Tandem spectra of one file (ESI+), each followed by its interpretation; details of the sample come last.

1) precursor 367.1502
strong (>30%): 349.1390 350.1250 [C17H20NO7+ (NH3 lost)] 367.1506 [precursor]
medium (5-30%): 285.1141 289.1176 [C12H19NO7+•] 303.0971 303.1277 304.1190 [C16H18NO5+ (CH5NO2 lost)] 321.1044 321.1459 [C16H21N2O5+ (CH2O2 lost)] 331.1255 332.1143 [C17H18NO6+ (H2O + NH3 lost)] 335.1249 [C16H19N2O6+ (CH4O lost)] 349.1000
Best ion formula, uncertain: C17H23N2O7+. This scan alone may not settle the call. Elutes at 2.6 min.

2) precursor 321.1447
strong (>30%): 321.1455 [precursor]
medium (5-30%): 289.1185 [C15H17N2O4+ (CH4O lost)] 303.0969 303.1342 [C16H19N2O4+ (H2O lost)] 303.1706 304.1231
weak (<5%): 124.0760 [C7H10NO+] 173.0965 [C12H13O+] 231.1125 259.1450 [C15H19N2O2+ (CH2O3 lost)] 261.1235 [C14H17N2O3+ (C2H4O2 lost)] 275.1008 275.1373 277.1547 [C15H21N2O3+ (CO2 lost)]
The ion is C16H21N2O5+. This scan alone may not settle the call. Elutes at 2.7 min.
Ranked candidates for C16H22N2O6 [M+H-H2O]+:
- Pyriferine b, C=C1CCC(OC)C(=O)C1=C(O)C1(C)NC(=O)CCC(N)C(=O)O1, p=0.16
- none of these, p=0.84

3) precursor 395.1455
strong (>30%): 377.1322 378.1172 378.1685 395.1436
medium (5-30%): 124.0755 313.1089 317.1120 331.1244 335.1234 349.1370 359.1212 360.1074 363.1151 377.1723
Formula: undetermined. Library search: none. Elutes at 2.7 min.

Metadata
Source given for the study: environmental samples
MS platform: Q Exactive
Preparation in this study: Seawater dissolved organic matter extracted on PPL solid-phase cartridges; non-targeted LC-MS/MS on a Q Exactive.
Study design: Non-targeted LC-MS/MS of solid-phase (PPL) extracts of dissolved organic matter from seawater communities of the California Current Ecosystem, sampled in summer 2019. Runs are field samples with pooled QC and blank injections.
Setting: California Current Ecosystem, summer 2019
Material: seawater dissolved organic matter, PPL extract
Extract: PPL solid-phase extraction
Project: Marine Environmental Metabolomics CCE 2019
